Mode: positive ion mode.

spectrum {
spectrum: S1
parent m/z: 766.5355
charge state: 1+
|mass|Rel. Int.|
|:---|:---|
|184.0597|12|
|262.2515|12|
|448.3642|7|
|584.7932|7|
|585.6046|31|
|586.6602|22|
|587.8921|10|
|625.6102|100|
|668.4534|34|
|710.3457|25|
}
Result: Ion formula probably C43H77NO8P+. It comes off at 3182 s.

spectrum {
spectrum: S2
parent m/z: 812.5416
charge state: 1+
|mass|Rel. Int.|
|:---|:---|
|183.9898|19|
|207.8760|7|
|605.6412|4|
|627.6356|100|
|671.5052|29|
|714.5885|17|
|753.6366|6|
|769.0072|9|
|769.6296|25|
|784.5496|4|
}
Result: The ion is C44H79NO10P+. This scan alone may not settle the call. Some main peaks are unassigned, so the spectrum may be mixed. It comes off at 3183 s.

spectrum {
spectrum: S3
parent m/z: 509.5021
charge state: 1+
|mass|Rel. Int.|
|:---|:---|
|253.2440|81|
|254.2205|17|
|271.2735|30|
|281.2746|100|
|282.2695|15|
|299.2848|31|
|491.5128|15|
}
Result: The ion is C32H65N2O2+. This scan alone may not settle the call. Some main peaks are unassigned, so the spectrum may be mixed. It comes off at 3217 s.

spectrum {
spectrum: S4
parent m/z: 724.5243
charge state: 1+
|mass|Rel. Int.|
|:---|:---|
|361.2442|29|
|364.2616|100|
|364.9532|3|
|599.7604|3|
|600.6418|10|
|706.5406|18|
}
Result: Ion formula probably C41H75NO7P+. Likely class: Glycerophospholipids. It comes off at 3280 s.

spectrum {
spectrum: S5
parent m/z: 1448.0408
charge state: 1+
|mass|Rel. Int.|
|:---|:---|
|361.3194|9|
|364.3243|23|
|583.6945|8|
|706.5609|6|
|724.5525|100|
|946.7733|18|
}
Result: Ion formula probably C82H149N2O14P2+. Another ion of the same compound would help confirm this. Some main peaks are unassigned, so the spectrum may be mixed. It comes off at 3287 s.

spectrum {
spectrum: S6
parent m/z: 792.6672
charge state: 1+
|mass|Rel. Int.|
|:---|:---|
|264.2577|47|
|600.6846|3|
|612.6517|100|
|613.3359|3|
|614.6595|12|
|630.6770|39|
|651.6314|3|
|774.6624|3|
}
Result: Ion formula probably C48H90NO7+. This scan alone may not settle the call. It comes off at 3300 s.

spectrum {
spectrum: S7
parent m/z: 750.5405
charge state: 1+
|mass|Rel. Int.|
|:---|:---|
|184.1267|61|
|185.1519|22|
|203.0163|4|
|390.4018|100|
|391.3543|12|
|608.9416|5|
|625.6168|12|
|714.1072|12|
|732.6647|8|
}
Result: The ion is C43H77NO7P+. This scan alone may not settle the call. Some main peaks are unassigned, so the spectrum may be mixed. It comes off at 3301 s.

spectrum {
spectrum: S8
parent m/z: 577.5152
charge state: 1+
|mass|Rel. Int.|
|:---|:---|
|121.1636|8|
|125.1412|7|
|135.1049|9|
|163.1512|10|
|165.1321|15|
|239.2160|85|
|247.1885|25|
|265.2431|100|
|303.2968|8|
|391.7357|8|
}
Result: The ion is C37H69O4+. This scan alone may not settle the call. It comes off at 3324 s.

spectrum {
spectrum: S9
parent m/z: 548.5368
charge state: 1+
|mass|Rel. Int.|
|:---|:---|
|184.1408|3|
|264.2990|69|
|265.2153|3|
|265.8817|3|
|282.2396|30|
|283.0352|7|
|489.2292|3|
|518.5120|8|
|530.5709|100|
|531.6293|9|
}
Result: The ion is C36H70NO2+. This scan alone may not settle the call. Some main peaks are unassigned, so the spectrum may be mixed. It comes off at 3325 s.

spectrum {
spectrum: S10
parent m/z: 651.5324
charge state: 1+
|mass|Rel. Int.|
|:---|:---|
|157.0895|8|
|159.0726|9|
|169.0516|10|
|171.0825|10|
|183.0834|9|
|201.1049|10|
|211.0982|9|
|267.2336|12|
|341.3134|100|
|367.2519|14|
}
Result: The ion is C43H71O4+. This scan alone may not settle the call. Some main peaks are unassigned, so the spectrum may be mixed. It comes off at 3330 s.

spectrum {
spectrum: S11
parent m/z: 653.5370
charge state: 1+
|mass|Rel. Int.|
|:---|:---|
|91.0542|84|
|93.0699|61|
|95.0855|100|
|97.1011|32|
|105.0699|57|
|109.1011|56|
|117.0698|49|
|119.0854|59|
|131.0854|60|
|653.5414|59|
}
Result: By mass alone: 131.0854 C10H11+, 119.0854 C9H11+, 117.0698 C9H9+, 109.1011 C8H13+, 105.0699 C8H9+, 97.1011 C7H13+, 95.0855 C7H11+, 93.0699 C7H9+, 91.0542 C7H7+. Commonly read as 91.0542 (benzyl or tropylium), though other structures fit. No confident formula. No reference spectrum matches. It comes off at 3339 s.

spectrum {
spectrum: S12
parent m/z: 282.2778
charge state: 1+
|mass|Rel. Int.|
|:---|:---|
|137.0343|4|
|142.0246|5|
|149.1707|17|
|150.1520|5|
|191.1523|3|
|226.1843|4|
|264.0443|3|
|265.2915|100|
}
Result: Ion formula probably C18H36NO+. Some main peaks are unassigned, so the spectrum may be mixed. It comes off at 3345 s.

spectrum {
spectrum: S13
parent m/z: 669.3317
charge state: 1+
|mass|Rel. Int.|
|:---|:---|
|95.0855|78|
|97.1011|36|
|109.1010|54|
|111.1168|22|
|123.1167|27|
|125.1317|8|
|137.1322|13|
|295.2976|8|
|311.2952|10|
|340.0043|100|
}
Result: By mass alone: 137.1322 C10H17+, 125.1317 C9H17+, 123.1167 C9H15+, 111.1168 C8H15+, 109.1010 C8H13+, 97.1011 C7H13+, 95.0855 C7H11+. No confident formula. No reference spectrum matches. It comes off at 3361 s.

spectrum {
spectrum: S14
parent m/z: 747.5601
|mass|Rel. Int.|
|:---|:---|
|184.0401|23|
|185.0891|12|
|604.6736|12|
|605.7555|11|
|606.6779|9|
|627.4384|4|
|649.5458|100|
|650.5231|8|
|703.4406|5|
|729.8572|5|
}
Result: Ion formula probably C40H80N2O8P+. This scan alone may not settle the call. It comes off at 3365 s.

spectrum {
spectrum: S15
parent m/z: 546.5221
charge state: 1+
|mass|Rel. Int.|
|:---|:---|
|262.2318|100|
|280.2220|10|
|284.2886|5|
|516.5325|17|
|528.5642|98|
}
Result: The ion is C36H68NO2+. This scan alone may not settle the call. Some main peaks are unassigned, so the spectrum may be mixed. It comes off at 3367 s.

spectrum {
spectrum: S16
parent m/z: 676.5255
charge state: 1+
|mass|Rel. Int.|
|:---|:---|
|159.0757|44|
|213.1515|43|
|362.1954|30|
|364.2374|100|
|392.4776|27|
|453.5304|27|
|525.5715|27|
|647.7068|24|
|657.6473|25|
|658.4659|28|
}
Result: Ion formula probably C37H75NO7P+. It comes off at 3406 s.

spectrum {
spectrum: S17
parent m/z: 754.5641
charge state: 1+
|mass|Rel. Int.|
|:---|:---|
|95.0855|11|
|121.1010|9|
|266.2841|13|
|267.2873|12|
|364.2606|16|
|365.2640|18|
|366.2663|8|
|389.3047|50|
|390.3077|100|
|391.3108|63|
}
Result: By mass alone: 121.1010 C9H13+, 95.0855 C7H11+. No confident formula. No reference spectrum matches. It comes off at 3408 s.

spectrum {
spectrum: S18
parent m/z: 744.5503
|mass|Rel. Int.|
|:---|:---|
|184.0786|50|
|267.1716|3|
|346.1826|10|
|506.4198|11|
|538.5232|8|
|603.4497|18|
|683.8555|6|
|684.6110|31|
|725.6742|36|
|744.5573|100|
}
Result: Ion formula probably C41H79NO8P+. It comes off at 3410 s.

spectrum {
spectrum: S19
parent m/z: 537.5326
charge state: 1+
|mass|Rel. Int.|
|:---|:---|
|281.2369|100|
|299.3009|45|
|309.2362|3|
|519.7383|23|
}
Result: The ion is C34H69N2O2+. This scan alone may not settle the call. It comes off at 3420 s.

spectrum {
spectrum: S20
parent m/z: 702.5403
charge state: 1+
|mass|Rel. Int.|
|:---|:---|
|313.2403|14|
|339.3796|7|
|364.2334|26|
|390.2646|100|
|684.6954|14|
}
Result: Ion formula probably C39H77NO7P+. This scan alone may not settle the call. It comes off at 3422 s.

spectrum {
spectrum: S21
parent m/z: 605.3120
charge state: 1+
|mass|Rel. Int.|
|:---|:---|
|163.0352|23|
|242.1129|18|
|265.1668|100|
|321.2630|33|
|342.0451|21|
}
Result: The ion is C33H51O6P2+. This scan alone may not settle the call. It comes off at 3433 s.

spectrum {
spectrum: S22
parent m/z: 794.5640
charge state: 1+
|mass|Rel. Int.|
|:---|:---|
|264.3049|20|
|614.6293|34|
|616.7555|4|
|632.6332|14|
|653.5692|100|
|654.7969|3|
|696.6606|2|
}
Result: Ion formula probably C45H81NO8P+. This scan alone may not settle the call. It comes off at 3452 s.

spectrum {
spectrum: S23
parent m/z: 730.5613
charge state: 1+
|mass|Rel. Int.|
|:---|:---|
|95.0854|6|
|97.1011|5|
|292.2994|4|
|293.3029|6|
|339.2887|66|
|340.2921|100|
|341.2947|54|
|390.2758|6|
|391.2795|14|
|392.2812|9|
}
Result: By mass alone: 97.1011 C7H13+, 95.0854 C7H11+. No confident formula. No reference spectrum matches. It comes off at 3455 s.

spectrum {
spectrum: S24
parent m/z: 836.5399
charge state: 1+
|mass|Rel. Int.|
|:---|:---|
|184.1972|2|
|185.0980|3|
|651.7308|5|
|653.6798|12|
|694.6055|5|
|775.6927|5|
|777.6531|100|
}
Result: Ion formula probably C46H79NO10P+. This scan alone may not settle the call. Some main peaks are unassigned, so the spectrum may be mixed. It comes off at 3458 s.

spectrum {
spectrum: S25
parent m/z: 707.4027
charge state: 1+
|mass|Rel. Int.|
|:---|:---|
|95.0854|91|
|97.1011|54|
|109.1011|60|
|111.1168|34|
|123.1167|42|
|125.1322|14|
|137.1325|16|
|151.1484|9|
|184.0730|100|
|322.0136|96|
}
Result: By mass alone: 151.1484 C11H19+, 137.1325 C10H17+, 125.1322 C9H17+, 123.1167 C9H15+, 111.1168 C8H15+, 109.1011 C8H13+, 97.1011 C7H13+, 95.0854 C7H11+. Formula candidates: C44H55N2O6+ (86% of fragment height). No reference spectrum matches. It comes off at 3476 s.

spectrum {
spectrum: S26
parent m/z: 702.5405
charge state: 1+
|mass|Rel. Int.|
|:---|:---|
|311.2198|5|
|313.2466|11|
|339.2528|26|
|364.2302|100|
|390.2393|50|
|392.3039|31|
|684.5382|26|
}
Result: Ion formula probably C39H77NO7P+. It comes off at 3486 s.
Peak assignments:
  m/z 390.2393 C19H37NO5P+
  m/z 339.2528 C20H35O4+

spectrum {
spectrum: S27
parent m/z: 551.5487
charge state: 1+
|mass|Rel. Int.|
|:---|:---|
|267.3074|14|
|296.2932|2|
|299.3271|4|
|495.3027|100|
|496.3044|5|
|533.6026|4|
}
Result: The ion is C35H71N2O2+. This scan alone may not settle the call. Some main peaks are unassigned, so the spectrum may be mixed. It comes off at 3489 s.

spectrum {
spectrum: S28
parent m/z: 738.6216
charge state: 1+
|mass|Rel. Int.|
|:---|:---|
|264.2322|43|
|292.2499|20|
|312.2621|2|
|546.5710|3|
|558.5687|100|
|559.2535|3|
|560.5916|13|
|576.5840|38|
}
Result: The ion is C44H84NO7+. This scan alone may not settle the call. It comes off at 3493 s.

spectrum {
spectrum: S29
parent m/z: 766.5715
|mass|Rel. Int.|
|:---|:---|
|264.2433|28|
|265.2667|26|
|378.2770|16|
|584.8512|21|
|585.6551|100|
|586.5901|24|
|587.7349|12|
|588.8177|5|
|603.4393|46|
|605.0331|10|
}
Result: Ion formula probably C44H81NO7P+. Some main peaks are unassigned, so the spectrum may be mixed. It comes off at 3496 s.

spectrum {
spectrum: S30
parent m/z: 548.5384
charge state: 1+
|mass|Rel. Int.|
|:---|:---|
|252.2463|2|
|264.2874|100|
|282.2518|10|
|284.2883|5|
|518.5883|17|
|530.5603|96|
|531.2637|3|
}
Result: The ion is C36H70NO2+. This scan alone may not settle the call. Some main peaks are unassigned, so the spectrum may be mixed. It comes off at 3498 s.

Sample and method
Organism or sample type: Mus musculus
Instrument: LTQ Orbitrap Velos
Study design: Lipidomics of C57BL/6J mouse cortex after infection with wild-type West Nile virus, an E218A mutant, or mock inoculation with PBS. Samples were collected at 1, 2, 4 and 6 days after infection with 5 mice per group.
Strain: C57BL/6J
Time: 2 days
Extract: MPLEx chloroform/methanol, lipid phase
Method: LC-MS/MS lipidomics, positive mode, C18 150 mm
Material: brain cortex
Treatment: mock (PBS)
Project: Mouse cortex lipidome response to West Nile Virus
Keywords: omics, lipidomics, WNV
